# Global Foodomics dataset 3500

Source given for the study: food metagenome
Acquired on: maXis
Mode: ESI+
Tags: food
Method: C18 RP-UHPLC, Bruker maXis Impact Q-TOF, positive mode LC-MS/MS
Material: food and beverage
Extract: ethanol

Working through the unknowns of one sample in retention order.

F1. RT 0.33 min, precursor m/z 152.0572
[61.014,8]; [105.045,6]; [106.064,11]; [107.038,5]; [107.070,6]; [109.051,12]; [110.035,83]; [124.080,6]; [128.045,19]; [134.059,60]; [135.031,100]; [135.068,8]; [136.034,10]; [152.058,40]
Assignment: The ion is C5H6N5O+. This scan alone may not settle the call.
Peaks: m/z 109.051 C4H5N4+; m/z 110.035 C4H4N3O+; m/z 135.031 C5H3N4O+; m/z 152.058 precursor

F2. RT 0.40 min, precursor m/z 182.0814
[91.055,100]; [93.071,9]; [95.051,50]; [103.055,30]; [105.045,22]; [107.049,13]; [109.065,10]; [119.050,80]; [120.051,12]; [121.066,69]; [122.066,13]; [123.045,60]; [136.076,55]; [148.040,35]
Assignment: Likely Tyrosine, NC(Cc1ccc(O)cc1)C(=O)O (C9H11NO3, [M+H]+). Class: Carboxylic acids and derivatives. This scan alone may not settle the call.
Peaks: m/z 91.055 C7H7+ benzyl/tropylium; m/z 93.071 C7H9+; m/z 103.055 C8H7+; m/z 107.049 C7H7O+ hydroxybenzyl; m/z 109.065 C7H9O+ (*Cc1ccc(O)cc1); m/z 119.050 C8H7O+; m/z 123.045 C7H7O2+; m/z 136.076 C8H10NO+ tyrosine immonium; m/z 148.040 C8H6NO2+
Candidates for C9H11NO3 [M+H]+, with the chance of each: 84% Tyrosine, NC(Cc1ccc(O)cc1)C(=O)O; 16% not listed

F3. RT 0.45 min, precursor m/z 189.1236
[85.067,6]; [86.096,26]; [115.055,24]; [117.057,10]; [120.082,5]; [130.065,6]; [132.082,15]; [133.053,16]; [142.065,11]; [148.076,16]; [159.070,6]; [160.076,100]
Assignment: C8H17N2O3+; most likely C8H16N2O3 as [M+H]+. No structure assigned. Much of the strong signal is not assigned to this ion.

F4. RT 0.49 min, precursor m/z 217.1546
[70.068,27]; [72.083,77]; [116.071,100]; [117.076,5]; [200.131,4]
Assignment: The ion is C10H21N2O3+. This scan alone may not settle the call. Much of the strong signal is not assigned to this ion.

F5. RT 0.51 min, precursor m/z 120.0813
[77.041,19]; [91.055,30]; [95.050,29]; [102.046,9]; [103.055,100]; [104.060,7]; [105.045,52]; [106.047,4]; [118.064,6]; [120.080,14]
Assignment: The ion is C8H10N+. This scan alone may not settle the call.

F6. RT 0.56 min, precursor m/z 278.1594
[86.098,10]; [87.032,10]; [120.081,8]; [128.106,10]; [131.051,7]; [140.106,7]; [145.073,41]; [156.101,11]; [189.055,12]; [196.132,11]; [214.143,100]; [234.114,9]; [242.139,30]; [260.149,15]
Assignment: Ion formula probably C12H24NO6+. Another ion of the same compound would help confirm this.
Peaks: m/z 120.081 C8H10N+; m/z 214.143 C11H20NO3+; m/z 242.139 C12H20NO4+; m/z 260.149 C12H22NO5+

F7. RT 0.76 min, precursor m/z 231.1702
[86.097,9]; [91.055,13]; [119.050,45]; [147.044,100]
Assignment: The ion is C11H23N2O3+. This scan alone may not settle the call. Much of the strong signal is not assigned to this ion.

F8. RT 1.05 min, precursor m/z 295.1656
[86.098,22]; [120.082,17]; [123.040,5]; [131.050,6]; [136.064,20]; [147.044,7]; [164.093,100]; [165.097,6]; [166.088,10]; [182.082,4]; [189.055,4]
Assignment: Tentatively H-Leu-Tyr-OH, CC(C)CC(N)C(=O)NC(Cc1ccc(O)cc1)C(=O)O or a related isomer (C15H22N2O4, [M+H]+). This scan alone may not settle the call.
Peaks: m/z 120.082 C8H10N+; m/z 123.040 C2H7N2O4+; m/z 136.064 C7H8N2O+•; m/z 147.044 C9H7O2+; m/z 164.093 C6H14NO4+; m/z 182.082 C9H12NO3+
Candidates for C15H22N2O4 [M+H]+, with the chance of each: 53% H-Leu-Tyr-OH, CC(C)CC(N)C(=O)NC(Cc1ccc(O)cc1)C(=O)O; 8% Ile-Tyr, CCC(C)C(N)C(=O)NC(Cc1ccc(O)cc1)C(=O)O; 39% not listed

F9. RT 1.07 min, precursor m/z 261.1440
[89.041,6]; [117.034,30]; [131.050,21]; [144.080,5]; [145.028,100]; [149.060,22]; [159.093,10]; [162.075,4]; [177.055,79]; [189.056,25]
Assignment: Ion formula probably C11H21N2O5+. This scan alone may not settle the call. Much of the strong signal is not assigned to this ion.

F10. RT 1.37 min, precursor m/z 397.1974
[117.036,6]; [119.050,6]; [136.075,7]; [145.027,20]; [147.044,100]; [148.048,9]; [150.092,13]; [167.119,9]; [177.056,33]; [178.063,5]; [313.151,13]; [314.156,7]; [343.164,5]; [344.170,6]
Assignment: C19H29N2O7+; most likely C19H28N2O7 as [M+H]+. No structure assigned. Class: Cinnamic acids and derivatives.
Peaks: m/z 136.075 C8H10NO+; m/z 147.044 C9H7O2+; m/z 150.092 C9H12NO+; m/z 344.170 C16H26NO7+
Candidates for C19H28N2O7 [M+H]+, with the chance of each: 17% O=C(C=Cc1ccc(O)cc1)NCCCCNCC(=O)C(O)C(O)C(O)CO (in silico); 83% not listed

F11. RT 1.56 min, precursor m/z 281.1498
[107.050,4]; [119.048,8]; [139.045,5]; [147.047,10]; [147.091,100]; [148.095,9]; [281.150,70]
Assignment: C14H21N2O4+; most likely C14H20N2O4 as [M+H]+. No structure assigned. This scan alone may not settle the call.
Peaks: m/z 107.050 C7H7O+; m/z 147.091 C9H11N2+; m/z 281.150 precursor
Candidates for C14H20N2O4 [M+H]+, with the chance of each: 17% COc1cc(C=CC(O)=NCCC(O)CN)ccc1O; 15% COc1cc(C=CC(=O)N(O)CCCCN)ccc1O; 12% COc1cc(C=CC(=O)NCC(O)CCN)ccc1O; 56% not listed

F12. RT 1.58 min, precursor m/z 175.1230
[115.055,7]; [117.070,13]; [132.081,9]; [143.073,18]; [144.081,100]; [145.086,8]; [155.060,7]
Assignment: Likely N-Methyltryptamine, CNCCc1c[nH]c2ccccc12 (C11H14N2, [M+H]+).
Peaks: m/z 115.055 C9H7+; m/z 117.070 C9H9+; m/z 132.081 C9H10N+; m/z 143.073 C10H9N+•; m/z 144.081 C10H10N+
Candidates for C11H14N2 [M+H]+, with the chance of each: 79% N-Methyltryptamine, CNCCc1c[nH]c2ccccc12; 21% not listed

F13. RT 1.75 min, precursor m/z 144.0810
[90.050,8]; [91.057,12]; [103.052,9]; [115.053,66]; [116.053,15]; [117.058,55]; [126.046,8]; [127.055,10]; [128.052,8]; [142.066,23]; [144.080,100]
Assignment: The ion is C10H10N+.

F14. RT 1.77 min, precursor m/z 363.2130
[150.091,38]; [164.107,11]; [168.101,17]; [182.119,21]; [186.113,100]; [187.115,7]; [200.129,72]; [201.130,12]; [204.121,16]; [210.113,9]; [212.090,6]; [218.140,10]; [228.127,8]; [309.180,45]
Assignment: C16H31N2O7+; most likely C16H30N2O7 as [M+H]+. No structure assigned.
Peaks: m/z 150.091 C9H12NO+; m/z 164.107 C10H14NO+; m/z 168.101 C9H14NO2+; m/z 182.119 C10H16NO2+; m/z 186.113 C9H16NO3+; m/z 200.129 C10H18NO3+; m/z 309.180 C16H25N2O4+

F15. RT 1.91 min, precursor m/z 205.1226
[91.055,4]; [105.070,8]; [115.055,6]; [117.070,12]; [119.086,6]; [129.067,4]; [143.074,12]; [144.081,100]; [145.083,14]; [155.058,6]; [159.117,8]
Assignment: Ion formula probably C13H17O2+. Another ion of the same compound would help confirm this. Much of the strong signal is not assigned to this ion.

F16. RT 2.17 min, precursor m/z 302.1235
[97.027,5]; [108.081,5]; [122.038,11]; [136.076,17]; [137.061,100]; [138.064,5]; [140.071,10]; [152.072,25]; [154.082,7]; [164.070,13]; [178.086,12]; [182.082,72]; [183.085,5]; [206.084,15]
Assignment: Losses from the precursor: C6H10O5 to 140.071. Small ions: 140.071 C7H10NO2+, 136.076 C8H10NO+, 108.081 C7H10N+. Possible markers: 136.076 (tyrosine immonium).

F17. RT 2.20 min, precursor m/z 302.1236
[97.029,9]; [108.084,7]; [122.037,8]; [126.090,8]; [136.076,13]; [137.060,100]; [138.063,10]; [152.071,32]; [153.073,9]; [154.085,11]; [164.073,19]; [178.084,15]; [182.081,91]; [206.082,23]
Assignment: C13H20NO7+; most likely C13H19NO7 as [M+H]+. No structure assigned.
Peaks: m/z 97.029 C5H5O2+; m/z 136.076 C8H10NO+; m/z 137.060 C8H9O2+; m/z 152.071 C8H10NO2+; m/z 182.081 C9H12NO3+; m/z 206.082 C11H12NO3+

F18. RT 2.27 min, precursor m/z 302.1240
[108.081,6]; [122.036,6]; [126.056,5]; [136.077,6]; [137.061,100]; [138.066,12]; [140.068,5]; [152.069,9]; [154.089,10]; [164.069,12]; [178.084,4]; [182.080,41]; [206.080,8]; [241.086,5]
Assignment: C13H20NO7+; most likely C13H19NO7 as [M+H]+. No structure assigned.
Peaks: m/z 108.081 C7H10N+; m/z 126.056 C6H8NO2+; m/z 136.077 C8H10NO+; m/z 137.061 C8H9O2+; m/z 182.080 C9H12NO3+

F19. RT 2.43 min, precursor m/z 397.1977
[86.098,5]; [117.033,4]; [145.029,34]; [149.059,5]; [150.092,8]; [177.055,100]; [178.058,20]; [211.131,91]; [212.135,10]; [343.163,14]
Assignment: C19H29N2O7+; most likely C19H28N2O7 as [M+H]+. No structure assigned.
Peaks: m/z 117.033 C8H5O+; m/z 145.029 C9H5O2+; m/z 150.092 C9H12NO+; m/z 177.055 C10H9O3+; m/z 343.163 C16H25NO7+•

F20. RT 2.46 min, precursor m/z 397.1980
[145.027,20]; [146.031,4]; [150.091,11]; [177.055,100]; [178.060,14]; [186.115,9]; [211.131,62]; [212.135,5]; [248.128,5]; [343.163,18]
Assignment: C19H29N2O7+; most likely C19H28N2O7 as [M+H]+. No structure assigned.
Peaks: m/z 150.091 C9H12NO+; m/z 177.055 C10H9O3+; m/z 248.128 C14H18NO3+; m/z 343.163 C16H25NO7+•

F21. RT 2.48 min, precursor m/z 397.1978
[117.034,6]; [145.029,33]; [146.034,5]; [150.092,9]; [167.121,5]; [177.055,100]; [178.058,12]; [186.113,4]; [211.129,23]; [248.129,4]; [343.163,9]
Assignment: C19H29N2O7+; most likely C19H28N2O7 as [M+H]+. No structure assigned.
Peaks: m/z 117.034 C8H5O+; m/z 145.029 C9H5O2+; m/z 150.092 C9H12NO+; m/z 177.055 C10H9O3+; m/z 186.113 C9H16NO3+; m/z 211.129 C7H19N2O5+; m/z 248.129 C14H18NO3+

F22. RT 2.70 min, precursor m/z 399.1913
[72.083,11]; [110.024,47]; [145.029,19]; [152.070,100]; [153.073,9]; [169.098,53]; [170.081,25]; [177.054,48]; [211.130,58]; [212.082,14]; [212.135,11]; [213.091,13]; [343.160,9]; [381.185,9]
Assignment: Small ions: 170.081 C8H12NO3+, 169.098 C8H13N2O2+, 152.070 C8H10NO2+, 110.024 C5H4NO2+.

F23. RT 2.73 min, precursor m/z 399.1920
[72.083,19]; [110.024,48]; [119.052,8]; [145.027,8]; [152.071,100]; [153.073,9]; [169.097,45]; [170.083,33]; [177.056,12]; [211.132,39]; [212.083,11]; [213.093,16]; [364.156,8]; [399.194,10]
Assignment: Small ions: 169.097 C8H13N2O2+, 152.071 C8H10NO2+, 110.024 C5H4NO2+.

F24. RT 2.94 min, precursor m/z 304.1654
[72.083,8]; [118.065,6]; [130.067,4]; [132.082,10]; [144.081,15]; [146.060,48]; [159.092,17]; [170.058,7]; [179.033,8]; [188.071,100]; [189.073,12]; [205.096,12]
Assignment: Tentatively Val-trp, CC(C)C(N)C(=O)NC(Cc1c[nH]c2ccccc12)C(=O)O or a related isomer (C16H21N3O3, [M+H]+).
Peaks: m/z 118.065 C8H8N+; m/z 144.081 C10H10N+; m/z 146.060 C9H8NO+; m/z 159.092 C10H11N2+; m/z 188.071 C11H10NO2+
Candidates for C16H21N3O3 [M+H]+, with the chance of each: 62% Val-trp, CC(C)C(N)C(=O)NC(Cc1c[nH]c2ccccc12)C(=O)O; 7% 2-(2-aminopentanoylamino)-3-(1H-indol-3-yl)propanoic acid, CCCC(N)C(=O)NC(Cc1c[nH]c2ccccc12)C(=O)O; 4% tryptophylvaline, CC(C)C(NC(=O)C(N)Cc1c[nH]c2ccccc12)C(=O)O; 27% not listed

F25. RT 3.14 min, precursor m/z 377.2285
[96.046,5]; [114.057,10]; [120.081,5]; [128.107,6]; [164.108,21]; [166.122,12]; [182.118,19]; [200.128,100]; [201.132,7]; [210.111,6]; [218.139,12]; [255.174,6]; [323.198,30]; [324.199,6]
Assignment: C17H33N2O7+; most likely C17H32N2O7 as [M+H]+. No structure assigned.
Peaks: m/z 120.081 C8H10N+; m/z 128.107 C7H14NO+; m/z 164.108 C10H14NO+; m/z 166.122 C10H16NO+; m/z 182.118 C10H16NO2+; m/z 200.128 C10H18NO3+; m/z 218.139 C10H20NO4+; m/z 323.198 C17H27N2O4+

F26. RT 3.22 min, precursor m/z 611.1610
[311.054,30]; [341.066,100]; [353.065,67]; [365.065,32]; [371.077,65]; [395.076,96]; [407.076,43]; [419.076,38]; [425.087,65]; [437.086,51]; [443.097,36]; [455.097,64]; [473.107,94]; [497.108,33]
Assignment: The ion is C27H31O16+.

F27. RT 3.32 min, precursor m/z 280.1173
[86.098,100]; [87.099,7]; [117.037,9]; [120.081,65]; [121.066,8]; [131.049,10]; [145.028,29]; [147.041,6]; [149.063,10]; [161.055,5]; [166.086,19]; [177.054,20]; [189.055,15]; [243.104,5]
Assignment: Losses from the precursor: C3H9NO2 to 189.055. Small ions: 120.081 C8H10N+. Possible markers: 120.081 (phenylalanine immonium).

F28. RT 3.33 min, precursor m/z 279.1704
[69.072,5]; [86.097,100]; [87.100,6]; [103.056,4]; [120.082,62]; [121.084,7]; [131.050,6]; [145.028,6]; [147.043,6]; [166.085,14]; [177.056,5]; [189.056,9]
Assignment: Tentatively H-Leu-Phe-OH, CC(C)CC(N)C(=O)NC(Cc1ccccc1)C(=O)O or a related isomer (C15H22N2O3, [M+H]+). This scan alone may not settle the call.
Peaks: m/z 86.097 C5H12N+; m/z 120.082 C8H10N+; m/z 145.028 C9H5O2+
Candidates for C15H22N2O3 [M+H]+, with the chance of each: 24% H-Leu-Phe-OH, CC(C)CC(N)C(=O)NC(Cc1ccccc1)C(=O)O; 8% H-Ile-Phe, CCC(C)C(N)C(=O)NC(Cc1ccccc1)C(=O)O; 68% not listed

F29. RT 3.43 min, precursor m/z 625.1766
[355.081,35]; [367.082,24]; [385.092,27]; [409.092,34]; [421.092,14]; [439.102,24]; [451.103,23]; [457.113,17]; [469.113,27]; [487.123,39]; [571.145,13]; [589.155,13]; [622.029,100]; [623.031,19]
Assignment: The ion is C28H33O16+. Much of the strong signal is not assigned to this ion.
